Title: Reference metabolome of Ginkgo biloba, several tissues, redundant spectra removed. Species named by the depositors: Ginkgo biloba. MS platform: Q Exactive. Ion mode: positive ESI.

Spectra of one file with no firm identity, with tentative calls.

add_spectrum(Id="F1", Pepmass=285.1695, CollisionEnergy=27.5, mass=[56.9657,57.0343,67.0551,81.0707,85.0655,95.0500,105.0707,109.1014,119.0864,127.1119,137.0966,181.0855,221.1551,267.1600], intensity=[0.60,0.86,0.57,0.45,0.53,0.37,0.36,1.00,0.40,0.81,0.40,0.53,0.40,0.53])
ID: Mass differences fit H2O to 267.1600. Fragments with one fitting formula: 137.0966 C9H13O+, 127.1119 C8H15O+, 109.1014 C8H13+.

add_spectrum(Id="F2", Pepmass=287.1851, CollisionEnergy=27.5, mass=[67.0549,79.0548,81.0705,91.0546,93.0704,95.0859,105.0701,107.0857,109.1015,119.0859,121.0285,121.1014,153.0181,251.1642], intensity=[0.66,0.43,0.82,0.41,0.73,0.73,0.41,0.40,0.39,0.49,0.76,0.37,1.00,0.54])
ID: Ion C15H27O5+, likely [M+H]+ of C15H26O5; structure open. (p = 0.87).
Fragment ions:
67.0549 C5H7+
79.0548 C6H7+
81.0705 C6H9+
91.0546 C7H7+
93.0704 C7H9+
95.0859 C7H11+
105.0701 C8H9+
107.0857 C8H11+
109.1015 C8H13+
119.0859 C9H11+
121.0285 C7H5O2+
121.1014 C9H13+
251.1642 C15H23O3+ (loss of 2 H2O)

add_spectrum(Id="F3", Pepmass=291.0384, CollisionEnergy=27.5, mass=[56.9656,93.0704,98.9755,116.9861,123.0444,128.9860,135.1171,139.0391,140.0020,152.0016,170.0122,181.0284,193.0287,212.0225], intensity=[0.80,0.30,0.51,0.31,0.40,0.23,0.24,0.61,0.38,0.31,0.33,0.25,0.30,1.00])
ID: Mass differences fit C6H10O5 to 128.9860. Fragments with one fitting formula: 139.0391 C7H7O3+, 123.0444 C7H7O2+.

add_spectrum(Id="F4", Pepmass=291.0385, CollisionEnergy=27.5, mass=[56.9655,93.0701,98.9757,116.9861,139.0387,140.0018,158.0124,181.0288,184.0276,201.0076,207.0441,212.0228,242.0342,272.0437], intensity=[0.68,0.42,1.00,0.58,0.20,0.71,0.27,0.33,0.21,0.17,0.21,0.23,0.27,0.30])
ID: Likely calcium adduct ion: CaC9H15O8+. (p = 0.63)

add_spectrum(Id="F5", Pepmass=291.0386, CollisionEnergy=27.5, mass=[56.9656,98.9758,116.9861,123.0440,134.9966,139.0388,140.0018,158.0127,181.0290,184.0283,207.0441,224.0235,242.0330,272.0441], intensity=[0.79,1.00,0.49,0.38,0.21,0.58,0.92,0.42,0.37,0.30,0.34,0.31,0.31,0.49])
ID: Likely calcium adduct ion: CaC9H15O8+. (p = 0.63)

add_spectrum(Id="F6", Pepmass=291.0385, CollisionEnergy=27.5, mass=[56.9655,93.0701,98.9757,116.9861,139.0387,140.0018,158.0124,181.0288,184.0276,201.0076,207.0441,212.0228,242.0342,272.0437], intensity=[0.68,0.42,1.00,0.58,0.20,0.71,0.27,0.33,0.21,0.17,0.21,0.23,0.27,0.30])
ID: Likely calcium adduct ion: CaC9H15O8+. (p = 0.63)

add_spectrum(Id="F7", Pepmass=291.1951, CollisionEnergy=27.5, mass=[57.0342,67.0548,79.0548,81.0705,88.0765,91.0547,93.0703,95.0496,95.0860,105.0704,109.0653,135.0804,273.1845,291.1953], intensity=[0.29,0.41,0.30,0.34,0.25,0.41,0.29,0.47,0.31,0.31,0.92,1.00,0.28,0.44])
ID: Mass differences fit H2O to 273.1845. Fragments with one fitting formula: 135.0804 C9H11O+, 109.0653 C7H9O+, 105.0704 C8H9+, 95.0860 C7H11+, 95.0496 C6H7O+, 93.0703 C7H9+, 91.0547 C7H7+, 81.0705 C6H9+, 79.0548 C6H7+, 67.0548 C5H7+. Possible markers: 91.0547 (benzyl or tropylium).

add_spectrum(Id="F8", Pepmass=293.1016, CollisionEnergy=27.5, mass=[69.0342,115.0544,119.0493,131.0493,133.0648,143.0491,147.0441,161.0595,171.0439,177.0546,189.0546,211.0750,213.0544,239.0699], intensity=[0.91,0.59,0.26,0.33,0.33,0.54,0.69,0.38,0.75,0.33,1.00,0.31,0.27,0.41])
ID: Ion C15H17O6+, likely [M+H]+ of C15H16O6; structure open. (p = 0.82).
Fragment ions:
69.0342 C4H5O+
115.0544 C9H7+
119.0493 C8H7O+
131.0493 C9H7O+
133.0648 C9H9O+
143.0491 C10H7O+
147.0441 C9H7O2+
161.0595 C10H9O2+
171.0439 C11H7O2+
177.0546 C10H9O3+
189.0546 C11H9O3+
211.0750 C14H11O2+ (loss of CH6O4)
213.0544 C13H9O3+ (loss of C2H8O3)
239.0699 C15H11O3+ (loss of 3 H2O)
